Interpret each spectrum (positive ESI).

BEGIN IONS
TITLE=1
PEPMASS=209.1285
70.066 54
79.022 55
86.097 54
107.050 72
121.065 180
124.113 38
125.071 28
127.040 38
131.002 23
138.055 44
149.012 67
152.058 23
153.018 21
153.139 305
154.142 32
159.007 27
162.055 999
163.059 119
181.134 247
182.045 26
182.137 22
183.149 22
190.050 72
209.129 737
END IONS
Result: The ion is C11H17N2O2+. Another ion of the same compound would help confirm this. Retention 2.6 min.

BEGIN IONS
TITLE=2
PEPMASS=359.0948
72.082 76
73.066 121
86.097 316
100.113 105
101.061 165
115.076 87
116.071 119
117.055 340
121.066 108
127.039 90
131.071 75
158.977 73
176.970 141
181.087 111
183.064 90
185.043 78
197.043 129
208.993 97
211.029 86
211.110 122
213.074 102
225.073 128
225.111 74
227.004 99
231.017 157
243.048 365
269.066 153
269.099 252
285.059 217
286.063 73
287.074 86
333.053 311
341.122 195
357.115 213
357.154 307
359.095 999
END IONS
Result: Losses from the precursor: C6H10O5 to 197.043, C6H8O6 to 183.064. Low-mass fragments fit 131.071 C6H11O3+, 127.039 C6H7O3+, 121.066 C8H9O+, 117.055 C5H9O3+, 116.071 C5H10NO2+, 115.076 C6H11O2+, 101.061 C5H9O2+, 86.097 C5H12N+. Commonly read as 86.097 (leucine or isoleucine immonium), though other structures fit. Retention 2.6 min.

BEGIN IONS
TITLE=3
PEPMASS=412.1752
61.012 181
70.066 201 C4H8N+
72.082 441 C4H10N+
73.066 212 C4H9O+
79.022 464
101.061 499 C5H9O2+
115.076 174 C6H11O2+
117.055 839 C5H9O3+
145.050 190 C6H9O4+
159.065 196 C7H11O4+
170.046 154 C7H8NO4+
193.002 161
204.965 440
209.097 245 C15H13O+
211.028 272
211.112 180 C15H15O+
220.995 296
227.107 150 C15H15O2+
229.038 284 C12H7NO4+•
239.003 294
255.102 313 C16H15O3+
271.050 149
287.058 411
307.083 149
315.159 459 C19H23O4+ (loss of C4H3NO2)
324.161 144 C20H22NO3+ (loss of C3H4O3)
325.091 219
334.144 199 C21H20NO3+ (loss of C2H6O3)
352.154 358
353.083 163
353.161 241
362.139 148 C22H20NO4+ (loss of CH6O2)
380.150 999 C22H22NO5+ (loss of CH4O)
381.153 302
385.090 530
412.177 283 precursor
END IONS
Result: Likely formula C23H25NO6 ([M+H]+, ion C23H26NO6+). Retention 2.7 min.

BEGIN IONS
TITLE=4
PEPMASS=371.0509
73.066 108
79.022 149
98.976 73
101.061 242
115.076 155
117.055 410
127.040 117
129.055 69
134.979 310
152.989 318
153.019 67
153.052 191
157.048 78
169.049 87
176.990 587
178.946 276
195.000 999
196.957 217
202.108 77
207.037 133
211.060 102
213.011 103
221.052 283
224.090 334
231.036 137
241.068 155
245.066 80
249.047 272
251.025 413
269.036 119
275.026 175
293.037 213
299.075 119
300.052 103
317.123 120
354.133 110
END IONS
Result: Low-mass fragments fit 129.055 C6H9O3+, 127.040 C6H7O3+, 117.055 C5H9O3+, 115.076 C6H11O2+, 101.061 C5H9O2+. Retention 2.7 min.

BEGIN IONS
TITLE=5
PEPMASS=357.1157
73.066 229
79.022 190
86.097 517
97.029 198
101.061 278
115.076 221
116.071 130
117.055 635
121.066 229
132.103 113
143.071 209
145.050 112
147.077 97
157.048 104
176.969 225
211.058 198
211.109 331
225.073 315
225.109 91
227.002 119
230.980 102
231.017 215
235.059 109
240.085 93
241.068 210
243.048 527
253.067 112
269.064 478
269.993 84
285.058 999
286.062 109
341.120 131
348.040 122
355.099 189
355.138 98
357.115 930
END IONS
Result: Candidate ion formulas, none certain: C12H17N6O7+, score 0.12. Losses from the precursor: C5H8O4 to 225.073, C6H10O4 to 211.058. Low-mass fragments fit 147.077 C5H11N2O3+, 145.050 C6H9O4+, 143.071 C7H11O3+, 132.103 C6H14NO2+, 121.066 C8H9O+, 117.055 C5H9O3+, 116.071 C5H10NO2+, 115.076 C6H11O2+, 101.061 C5H9O2+, 97.029 C5H5O2+, 86.097 C5H12N+, 73.066 C4H9O+. Commonly read as 86.097 (leucine or isoleucine immonium), though other structures fit. Retention 2.7 min.

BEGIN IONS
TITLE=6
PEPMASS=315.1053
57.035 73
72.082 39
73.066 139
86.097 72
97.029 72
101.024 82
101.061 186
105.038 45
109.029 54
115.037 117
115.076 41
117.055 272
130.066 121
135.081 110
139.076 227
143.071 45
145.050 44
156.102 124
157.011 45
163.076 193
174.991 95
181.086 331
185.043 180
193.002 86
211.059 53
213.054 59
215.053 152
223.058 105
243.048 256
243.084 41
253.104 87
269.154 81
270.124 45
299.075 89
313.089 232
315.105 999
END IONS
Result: Low-mass fragments fit 143.071 C7H11O3+, 135.081 C9H11O+, 130.066 C9H8N+, 117.055 C5H9O3+, 115.076 C6H11O2+, 109.029 C6H5O2+, 101.061 C5H9O2+, 101.024 C4H5O3+, 97.029 C5H5O2+, 86.097 C5H12N+, 72.082 C4H10N+. Commonly read as 130.066 (indole methylene), 86.097 (leucine or isoleucine immonium), though other structures fit. Retention 2.7 min.

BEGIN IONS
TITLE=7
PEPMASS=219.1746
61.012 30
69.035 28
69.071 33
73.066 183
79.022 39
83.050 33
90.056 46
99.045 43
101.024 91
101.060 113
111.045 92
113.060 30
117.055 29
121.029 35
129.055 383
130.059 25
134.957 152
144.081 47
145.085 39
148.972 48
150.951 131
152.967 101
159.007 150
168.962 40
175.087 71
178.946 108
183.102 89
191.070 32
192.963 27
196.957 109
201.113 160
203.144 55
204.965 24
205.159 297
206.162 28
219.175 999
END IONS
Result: Ion formula probably C15H23O+. This scan alone may not settle the call. Retention 2.7 min.

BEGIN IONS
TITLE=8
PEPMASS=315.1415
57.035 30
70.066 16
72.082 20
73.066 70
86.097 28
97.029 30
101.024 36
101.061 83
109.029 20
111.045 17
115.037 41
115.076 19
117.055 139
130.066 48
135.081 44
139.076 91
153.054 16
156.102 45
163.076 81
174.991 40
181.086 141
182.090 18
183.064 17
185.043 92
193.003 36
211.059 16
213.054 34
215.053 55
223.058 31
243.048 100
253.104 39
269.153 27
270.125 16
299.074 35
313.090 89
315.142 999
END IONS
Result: Low-mass fragments fit 135.081 C9H11O+, 130.066 C9H8N+, 117.055 C5H9O3+, 115.076 C6H11O2+, 111.045 C6H7O2+, 109.029 C6H5O2+, 101.061 C5H9O2+, 101.024 C4H5O3+, 97.029 C5H5O2+, 86.097 C5H12N+. Commonly read as 130.066 (indole methylene), 86.097 (leucine or isoleucine immonium), though other structures fit. Retention 2.7 min.

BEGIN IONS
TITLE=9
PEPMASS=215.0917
57.035 59 C3H5O+
68.051 85
69.071 48 C5H9+
71.050 34
73.066 519 C4H9O+
85.029 25
86.097 35
87.045 476 C4H7O2+
98.061 31
99.045 52 C5H7O2+
101.024 170 C4H5O3+
101.060 999 C5H9O2+
102.064 48
103.040 21
115.039 364 C5H7O3+
115.076 29
117.055 126 C5H9O3+ (loss of C5H6O2)
120.081 68
127.040 23
127.076 30
130.051 20
143.034 35
144.066 35
144.081 206
145.050 44 C6H9O4+ (loss of C4H6O)
155.070 66 C8H11O3+ (loss of C2H4O2)
157.011 38
168.102 79
179.034 24
187.124 48
213.074 35
215.091 86 precursor
END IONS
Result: Ion formula probably C10H15O5+. Possibly formed in the source. Retention 2.7 min.

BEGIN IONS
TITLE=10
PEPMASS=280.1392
57.035 77 C3H5O+
73.066 180 C4H9O+
79.022 142
83.050 89 C5H7O+
85.029 88 C4H5O2+
87.045 282 C4H7O2+
99.045 74 C5H7O2+
101.024 60 C4H5O3+
101.060 212 C5H9O2+
111.045 581 C6H7O2+
113.060 63 C6H9O2+
117.055 999 C5H9O3+
118.058 73
120.081 55
127.076 70 C7H11O2+
129.055 265 C6H9O3+
136.076 95
145.050 85 C6H9O4+
145.086 65 C7H13O3+
149.024 106 C8H5O3+
150.092 223 C9H12NO+
155.034 68
162.974 155
164.071 187 C9H10NO2+
171.065 343 C8H11O4+
173.045 69
175.061 161 C7H11O5+
179.036 75
180.985 323
185.081 71 C9H13O4+ (loss of C2H9NO3)
199.060 60 C9H11O5+ (loss of C2H11NO2)
221.045 142
245.065 114
245.102 734 C11H17O6+ (loss of H2O + NH3)
246.106 117
261.075 76
END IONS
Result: Ion formula probably C11H22NO7+. This scan alone may not settle the call. Retention 2.7 min.

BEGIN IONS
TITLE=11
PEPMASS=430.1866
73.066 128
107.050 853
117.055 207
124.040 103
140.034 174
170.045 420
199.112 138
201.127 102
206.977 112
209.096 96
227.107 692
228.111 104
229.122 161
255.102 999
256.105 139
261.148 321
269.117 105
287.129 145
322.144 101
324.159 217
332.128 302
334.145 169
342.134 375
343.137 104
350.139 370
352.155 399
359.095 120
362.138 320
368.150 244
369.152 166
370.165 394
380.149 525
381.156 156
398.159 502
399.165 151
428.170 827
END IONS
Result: Reads as metal adduct ion. Retention 2.7 min.

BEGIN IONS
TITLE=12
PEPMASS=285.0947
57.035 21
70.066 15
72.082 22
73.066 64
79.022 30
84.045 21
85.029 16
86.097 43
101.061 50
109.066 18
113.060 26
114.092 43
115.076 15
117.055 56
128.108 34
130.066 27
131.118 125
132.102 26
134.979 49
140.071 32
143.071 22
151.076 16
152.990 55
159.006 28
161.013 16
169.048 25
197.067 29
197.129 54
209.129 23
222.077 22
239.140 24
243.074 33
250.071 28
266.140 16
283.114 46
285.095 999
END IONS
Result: Low-mass fragments fit 143.071 C7H11O3+, 132.102 C6H14NO2+, 131.118 C6H15N2O+, 130.066 C9H8N+, 117.055 C5H9O3+, 115.076 C6H11O2+, 114.092 C6H12NO+, 113.060 C6H9O2+, 109.066 C7H9O+, 101.061 C5H9O2+, 85.029 C4H5O2+, 84.045 C4H6NO+, 73.066 C4H9O+. Commonly read as 130.066 (indole methylene), 84.045 (glutamate or glutamine fragment), though other structures fit. Retention 2.7 min.

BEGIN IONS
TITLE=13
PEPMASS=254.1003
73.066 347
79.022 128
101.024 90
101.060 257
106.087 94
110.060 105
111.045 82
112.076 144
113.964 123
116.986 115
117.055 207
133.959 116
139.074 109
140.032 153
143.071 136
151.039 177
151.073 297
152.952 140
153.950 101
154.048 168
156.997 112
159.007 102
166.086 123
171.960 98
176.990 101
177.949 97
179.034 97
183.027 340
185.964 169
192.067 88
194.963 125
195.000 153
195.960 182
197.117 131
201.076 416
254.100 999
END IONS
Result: Low-mass fragments fit 143.071 C7H11O3+, 117.055 C5H9O3+, 112.076 C6H10NO+, 111.045 C6H7O2+, 110.060 C6H8NO+, 106.087 C4H12NO2+, 101.060 C5H9O2+, 101.024 C4H5O3+. Retention 2.7 min.

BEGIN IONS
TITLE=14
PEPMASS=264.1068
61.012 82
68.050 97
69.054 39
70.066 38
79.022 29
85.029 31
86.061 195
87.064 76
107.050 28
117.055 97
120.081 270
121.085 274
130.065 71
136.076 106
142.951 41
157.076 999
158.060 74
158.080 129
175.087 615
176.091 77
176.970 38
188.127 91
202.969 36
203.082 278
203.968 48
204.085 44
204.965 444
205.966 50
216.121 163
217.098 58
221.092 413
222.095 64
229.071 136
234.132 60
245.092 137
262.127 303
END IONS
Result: Ion formula probably C10H18NO7+. This scan alone may not settle the call. Some main peaks are unassigned, so the spectrum may be mixed. Retention 2.7 min.

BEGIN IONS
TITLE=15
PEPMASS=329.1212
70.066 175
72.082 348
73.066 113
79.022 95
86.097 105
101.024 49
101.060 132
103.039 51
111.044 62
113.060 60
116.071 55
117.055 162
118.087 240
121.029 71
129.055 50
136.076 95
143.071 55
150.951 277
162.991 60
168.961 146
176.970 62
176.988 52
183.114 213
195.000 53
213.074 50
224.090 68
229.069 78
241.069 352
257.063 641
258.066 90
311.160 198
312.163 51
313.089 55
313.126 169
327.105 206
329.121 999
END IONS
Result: Reads as metal adduct ion. Retention 2.7 min.

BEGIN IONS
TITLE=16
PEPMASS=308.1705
57.035 154 C3H5O+
73.066 538 C4H9O+
79.022 163
101.024 198 C4H5O3+
101.061 522 C5H9O2+
103.040 376 C4H7O3+
111.045 233 C6H7O2+
113.060 125 C6H9O2+
117.055 604 C5H9O3+
129.055 999 C6H9O3+
131.071 248 C6H11O3+
137.060 102 C8H9O2+
143.070 117 C7H11O3+
145.050 446 C6H9O4+
149.060 805 C9H9O2+
150.951 211
155.070 416 C8H11O3+
157.076 118
159.065 103 C7H11O4+
171.066 257
175.061 160 C7H11O5+
183.066 446
192.962 140
201.076 297
217.110 107 C13H15NO2+•
225.113 107 C12H17O4+ (loss of CH9NO3)
227.139 228
228.143 198
236.140 130
237.025 120
237.073 125
247.009 397
257.103 176
273.098 161
273.134 251 C13H21O6+ (loss of H2O + NH3)
275.113 256
END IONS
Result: Likely formula C13H22O7 ([M+NH4]+, ion C13H26NO7+). Retention 2.7 min.

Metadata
Species: Fusarium fujikuroi
MS platform: Q Exactive
Sample: medium: low-nitrogen ICI medium (6 mM NH4NO3); material: culture extract; treatment: conditioned medium of R. solanacearum ΔrmyA mutant (no ralsolamycin)
Dataset: Fusarium
